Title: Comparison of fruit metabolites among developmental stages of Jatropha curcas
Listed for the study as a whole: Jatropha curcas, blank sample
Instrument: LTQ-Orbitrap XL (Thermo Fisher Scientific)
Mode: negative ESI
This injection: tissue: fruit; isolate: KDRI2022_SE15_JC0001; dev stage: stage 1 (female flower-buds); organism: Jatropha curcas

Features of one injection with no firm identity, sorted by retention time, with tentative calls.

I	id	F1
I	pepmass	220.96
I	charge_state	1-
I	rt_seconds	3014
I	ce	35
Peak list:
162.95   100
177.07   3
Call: The ion is C8H5Cl2O3-. The selected precursor is its M+2 isotope peak.

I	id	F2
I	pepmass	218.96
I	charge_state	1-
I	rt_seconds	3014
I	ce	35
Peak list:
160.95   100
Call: The ion is C8H5Cl2O3-. A better scan would help confirm this.

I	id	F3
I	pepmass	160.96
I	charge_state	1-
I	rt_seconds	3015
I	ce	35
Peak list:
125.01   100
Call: The ion is C6H3Cl2O-. Possibly formed in the source.

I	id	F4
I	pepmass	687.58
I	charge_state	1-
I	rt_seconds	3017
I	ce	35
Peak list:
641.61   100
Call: Likely inorganic or metal-containing ion. A better scan would help confirm this. Estimated probability 0.78.

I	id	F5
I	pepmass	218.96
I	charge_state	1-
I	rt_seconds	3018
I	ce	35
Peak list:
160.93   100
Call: Ion formula probably C8H5Cl2O3-. A better scan would help confirm this.

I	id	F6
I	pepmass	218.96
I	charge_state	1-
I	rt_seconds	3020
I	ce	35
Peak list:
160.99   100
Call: Ion formula probably C8H5Cl2O3-. A better scan would help confirm this.

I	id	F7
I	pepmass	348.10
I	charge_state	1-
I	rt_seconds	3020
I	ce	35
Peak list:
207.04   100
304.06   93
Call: Tentatively Ampicillin, CC1(C)SC2C(NC(=O)C(N)c3ccccc3)C(=O)N2C1C(=O)O or a related isomer (C16H19N3O4S, [M-H]-). A better scan would help confirm this. Estimated probability 0.56.
Chance of each structure for C16H19N3O4S [M-H]-: Ampicillin, CC1(C)SC2C(NC(=O)C(N)c3ccccc3)C(=O)N2C1C(=O)O, p=0.56; CC1(C)SC2CN(NC(=O)Cc3ccccc3)C(=O)N2C1C(=O)O, p=0.06; Penicillin T, CC1(C)SC2C(NC(=O)Cc3ccc(N)cc3)C(=O)N2C1C(=O)O, p=0.06; cephradine, CC1=C(C(=O)O)N2C(=O)C(NC(=O)C(N)C3=CCC=CC3)C2SC1, p=0.04; none of these, p=0.28

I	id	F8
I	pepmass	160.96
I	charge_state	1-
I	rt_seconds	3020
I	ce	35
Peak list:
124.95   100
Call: Ion formula probably C6H3Cl2O-. Possibly formed in the source.

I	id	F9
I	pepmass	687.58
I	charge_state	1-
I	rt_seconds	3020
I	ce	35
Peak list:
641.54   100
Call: Likely inorganic or metal-containing ion. A better scan would help confirm this. Estimated probability 0.78.

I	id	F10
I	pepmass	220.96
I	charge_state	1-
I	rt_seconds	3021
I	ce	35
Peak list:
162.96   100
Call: The ion is C8H5Cl2O3-. The selected precursor is its M+2 isotope peak.

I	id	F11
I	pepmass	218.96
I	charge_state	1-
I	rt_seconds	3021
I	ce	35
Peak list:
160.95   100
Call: The ion is C8H5Cl2O3-. A better scan would help confirm this.

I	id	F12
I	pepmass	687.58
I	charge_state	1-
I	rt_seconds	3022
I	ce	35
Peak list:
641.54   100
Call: Likely inorganic or metal-containing ion. A better scan would help confirm this. Estimated probability 0.78.

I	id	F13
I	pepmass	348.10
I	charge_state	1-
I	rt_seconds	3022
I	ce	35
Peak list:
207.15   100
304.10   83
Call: Ion formula probably C16H18N3O4S-. A better scan would help confirm this.

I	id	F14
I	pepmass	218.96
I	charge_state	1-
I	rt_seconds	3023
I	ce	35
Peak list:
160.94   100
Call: The ion is C8H5Cl2O3-. A better scan would help confirm this.

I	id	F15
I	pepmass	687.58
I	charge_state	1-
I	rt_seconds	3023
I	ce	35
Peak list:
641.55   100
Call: Likely inorganic or metal-containing ion. A better scan would help confirm this. Estimated probability 0.78.

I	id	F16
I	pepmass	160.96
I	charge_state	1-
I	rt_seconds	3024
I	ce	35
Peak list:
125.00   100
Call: Ion formula probably C6H3Cl2O-. Possibly formed in the source.

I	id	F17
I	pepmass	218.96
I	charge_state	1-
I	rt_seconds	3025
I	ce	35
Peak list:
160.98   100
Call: Ion formula probably C8H5Cl2O3-. A better scan would help confirm this.

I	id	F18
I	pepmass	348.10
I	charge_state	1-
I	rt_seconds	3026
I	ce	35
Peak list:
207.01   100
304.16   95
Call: Tentatively Ampicillin, CC1(C)SC2C(NC(=O)C(N)c3ccccc3)C(=O)N2C1C(=O)O or a related isomer (C16H19N3O4S, [M-H]-). A better scan would help confirm this. Estimated probability 0.56.
Chance of each structure for C16H19N3O4S [M-H]-: Ampicillin, CC1(C)SC2C(NC(=O)C(N)c3ccccc3)C(=O)N2C1C(=O)O, p=0.56; CC1(C)SC2CN(NC(=O)Cc3ccccc3)C(=O)N2C1C(=O)O, p=0.06; Penicillin T, CC1(C)SC2C(NC(=O)Cc3ccc(N)cc3)C(=O)N2C1C(=O)O, p=0.06; cephradine, CC1=C(C(=O)O)N2C(=O)C(NC(=O)C(N)C3=CCC=CC3)C2SC1, p=0.04; none of these, p=0.28

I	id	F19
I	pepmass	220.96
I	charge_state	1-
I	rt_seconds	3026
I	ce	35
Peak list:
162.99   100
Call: Ion formula probably C8H5Cl2O3-. The selected precursor is its M+2 isotope peak.

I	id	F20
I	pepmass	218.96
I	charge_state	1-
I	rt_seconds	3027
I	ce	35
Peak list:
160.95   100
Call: Ion formula probably C8H5Cl2O3-.

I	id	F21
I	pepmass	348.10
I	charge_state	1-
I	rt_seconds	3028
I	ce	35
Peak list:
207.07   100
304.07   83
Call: Ion formula probably C16H18N3O4S-. A better scan would help confirm this.

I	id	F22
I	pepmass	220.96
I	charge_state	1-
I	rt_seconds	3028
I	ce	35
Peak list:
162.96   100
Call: The ion is C8H5Cl2O3-. The selected precursor is its M+2 isotope peak.

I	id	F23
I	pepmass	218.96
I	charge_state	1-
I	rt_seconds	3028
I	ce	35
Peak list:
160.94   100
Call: Ion formula probably C8H5Cl2O3-.

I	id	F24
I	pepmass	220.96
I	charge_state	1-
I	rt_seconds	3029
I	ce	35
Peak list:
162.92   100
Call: The ion is C8H5Cl2O3-. The selected precursor is its M+2 isotope peak.

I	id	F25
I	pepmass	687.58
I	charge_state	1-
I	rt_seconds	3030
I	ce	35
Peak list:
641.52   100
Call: Likely inorganic or metal-containing ion. A better scan would help confirm this. Estimated probability 0.78.

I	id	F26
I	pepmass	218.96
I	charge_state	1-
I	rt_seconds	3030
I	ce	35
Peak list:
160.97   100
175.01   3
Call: The ion is C8H5Cl2O3-. A better scan would help confirm this.

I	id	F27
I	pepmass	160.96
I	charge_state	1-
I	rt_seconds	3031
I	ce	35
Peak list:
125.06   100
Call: Ion formula probably C6H3Cl2O-. A better scan would help confirm this.

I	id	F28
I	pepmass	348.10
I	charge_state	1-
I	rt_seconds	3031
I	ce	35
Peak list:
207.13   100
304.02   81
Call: Ion formula probably C16H18N3O4S-. A better scan would help confirm this.

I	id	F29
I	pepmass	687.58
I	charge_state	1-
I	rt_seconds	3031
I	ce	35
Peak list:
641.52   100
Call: Likely inorganic or metal-containing ion. A better scan would help confirm this. Estimated probability 0.78.
